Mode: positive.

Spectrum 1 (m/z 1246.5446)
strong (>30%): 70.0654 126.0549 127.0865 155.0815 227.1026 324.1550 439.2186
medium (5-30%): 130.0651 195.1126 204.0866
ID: Small ions: 155.0815 C7H11N2O2+, 130.0651 C9H8N+, 127.0865 C6H11N2O+, 126.0549 C6H8NO2+, 70.0654 C4H8N+. Commonly read as 130.0651 (indole methylene), 70.0654 (proline immonium), though other structures fit. RT 2.8 min.

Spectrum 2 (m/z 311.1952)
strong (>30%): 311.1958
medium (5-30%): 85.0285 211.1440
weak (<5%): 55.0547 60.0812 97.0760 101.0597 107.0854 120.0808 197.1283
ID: Formula candidates: C16H27N2O4+ (91% of fragment height). If right, neutral C16H26N2O4, [M+H]+. If C16H27N2O4+: peaks explained: 211.1440 C11H19N2O2+, 197.1283 C10H17N2O2+, 120.0808 C8H10N+, 107.0854 C8H11+, 101.0597 C5H9O2+, 97.0760 C5H9N2+, 85.0285 C4H5O2+, 60.0812 C3H10N+, 55.0547 C4H7+. RT 2.8 min.

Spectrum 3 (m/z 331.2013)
strong (>30%): 85.0285 [C4H5O2+] 331.2010 [precursor]
medium (5-30%): 60.0812 [C3H10N+] 109.1012 [C8H13+] 111.0917 [C6H11N2+] 121.0648 [C8H9O+] 133.1011 [C10H13+] 211.1444 [C11H19N2O2+]
weak (<5%): 127.1118 [C8H15O+] 175.1117 [C12H15O+]
ID: Best ion formula, uncertain: C19H27N2O3+. RT 2.9 min.

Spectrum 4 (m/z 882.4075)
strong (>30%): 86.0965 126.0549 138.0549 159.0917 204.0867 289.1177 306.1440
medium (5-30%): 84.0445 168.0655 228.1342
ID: Small ions: 168.0655 C8H10NO3+, 159.0917 C10H11N2+, 138.0549 C7H8NO2+, 126.0549 C6H8NO2+, 86.0965 C5H12N+, 84.0445 C4H6NO+. Commonly read as 159.0917 (tryptophan immonium), 86.0965 (leucine or isoleucine immonium), 84.0445 (glutamate or glutamine fragment), though other structures fit. RT 2.8 min.

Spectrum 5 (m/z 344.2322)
strong (>30%): 86.0965 [C5H12N+] 344.2345 [precursor]
medium (5-30%): 70.0654 [C4H8N+] 72.0810 [C4H10N+] 85.0285 [C4H5O2+] 121.0647 [C8H9O+] 185.1648 [C10H21N2O+] 199.1804 [C11H23N2O+] 213.1598 [C11H21N2O2+] 224.1758 [C12H22N3O+]
ID: Best ion formula, uncertain: C20H30N3O2+. RT 2.9 min.

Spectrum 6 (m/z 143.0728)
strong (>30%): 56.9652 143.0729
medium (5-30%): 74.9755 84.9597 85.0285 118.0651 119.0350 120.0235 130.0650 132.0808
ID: Small ions: 130.0650 C9H8N+. RT 2.8 min.

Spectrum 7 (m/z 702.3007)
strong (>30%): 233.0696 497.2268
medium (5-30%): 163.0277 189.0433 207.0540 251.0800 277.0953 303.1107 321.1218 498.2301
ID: No annotation. RT 2.8 min.

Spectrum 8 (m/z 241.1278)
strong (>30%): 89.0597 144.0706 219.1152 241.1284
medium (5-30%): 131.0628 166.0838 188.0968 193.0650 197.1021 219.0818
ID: Small ions: 89.0597 C4H9O2+. Commonly read as 89.0597 (polyethylene glycol unit), though other structures fit. RT 2.8 min.

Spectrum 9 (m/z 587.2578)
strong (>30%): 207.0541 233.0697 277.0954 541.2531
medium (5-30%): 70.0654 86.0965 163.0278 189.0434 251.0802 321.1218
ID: Losses from the precursor: CH2O2 to 541.2531. Small ions: 86.0965 C5H12N+, 70.0654 C4H8N+. Commonly read as 86.0965 (leucine or isoleucine immonium), 70.0654 (proline immonium), though other structures fit. RT 2.9 min.

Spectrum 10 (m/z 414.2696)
strong (>30%): 86.0965 87.0441 [C4H7O2+] 89.0597 [C4H9O2+]
medium (5-30%): 70.0654 72.0810 133.0859 [C6H13O3+] 177.1124 [C8H17O4+] 229.1547 369.2122 [C16H33O9+] 414.2746 [precursor]
ID: Best ion formula, uncertain: C18H40NO9+. RT 2.8 min.

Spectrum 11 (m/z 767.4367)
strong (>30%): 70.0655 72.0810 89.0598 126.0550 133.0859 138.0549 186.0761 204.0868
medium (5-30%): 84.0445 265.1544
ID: Small ions: 138.0549 C7H8NO2+, 133.0859 C6H13O3+, 126.0550 C6H8NO2+, 89.0598 C4H9O2+, 84.0445 C4H6NO+, 72.0810 C4H10N+, 70.0655 C4H8N+. Commonly read as 133.0859 (polyethylene glycol unit), 89.0598 (polyethylene glycol unit), 84.0445 (glutamate or glutamine fragment), though other structures fit. RT 2.9 min.

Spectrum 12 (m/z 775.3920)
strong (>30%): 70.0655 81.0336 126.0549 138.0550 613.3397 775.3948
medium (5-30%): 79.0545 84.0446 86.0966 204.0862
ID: Losses from the precursor: C6H10O5 to 613.3397. Small ions: 138.0550 C7H8NO2+, 126.0549 C6H8NO2+, 86.0966 C5H12N+, 84.0446 C4H6NO+, 81.0336 C5H5O+, 79.0545 C6H7+, 70.0655 C4H8N+. Commonly read as 86.0966 (leucine or isoleucine immonium), 84.0446 (glutamate or glutamine fragment), 70.0655 (proline immonium), though other structures fit. RT 2.9 min.

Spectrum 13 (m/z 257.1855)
strong (>30%): 85.0285 [C4H5O2+] 86.0965 [C5H12N+] 144.1019 [C7H14NO2+] 234.9516
medium (5-30%): 60.0812 [C3H10N+] 70.0654 [C4H8N+] 72.0810 [C4H10N+] 84.0809 [C5H10N+] 257.1861 [precursor]
weak (<5%): 129.1020 [C6H13N2O+]
ID: Ion C13H25N2O3+, likely [M+H]+ of C13H24N2O3; structure open. Class: Carboxylic acids and derivatives. This scan alone may not settle the call. RT 2.9 min.

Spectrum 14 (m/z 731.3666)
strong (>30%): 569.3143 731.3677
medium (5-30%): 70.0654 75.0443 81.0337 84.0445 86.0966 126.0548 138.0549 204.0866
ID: Losses from the precursor: C6H10O5 to 569.3143. Small ions: 138.0549 C7H8NO2+, 126.0548 C6H8NO2+, 86.0966 C5H12N+, 84.0445 C4H6NO+, 81.0337 C5H5O+, 75.0443 C3H7O2+, 70.0654 C4H8N+. Commonly read as 86.0966 (leucine or isoleucine immonium), 84.0445 (glutamate or glutamine fragment), 70.0654 (proline immonium), though other structures fit. RT 2.8 min.

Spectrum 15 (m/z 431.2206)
strong (>30%): 85.0285 [C4H5O2+] 431.2216 [precursor]
medium (5-30%): 60.0812 [C3H10N+] 86.0965 [C5H12N+] 93.0699 [C7H9+] 107.0855 [C8H11+] 121.1012 130.0863 [C6H12NO2+] 144.1019 [C7H14NO2+] 251.1277 [C14H19O4+]
ID: Best ion formula, uncertain: C20H35N2O6S+. RT 2.9 min.

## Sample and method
Organism or sample type: Homo sapiens
Mass spectrometer: Q Exactive
Study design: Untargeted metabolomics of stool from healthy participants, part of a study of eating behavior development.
Method: C18 RP-UHPLC, Q Exactive, positive mode
Material: stool
Clinical group: healthy
Extract: ethanol-water (9:1)
Study: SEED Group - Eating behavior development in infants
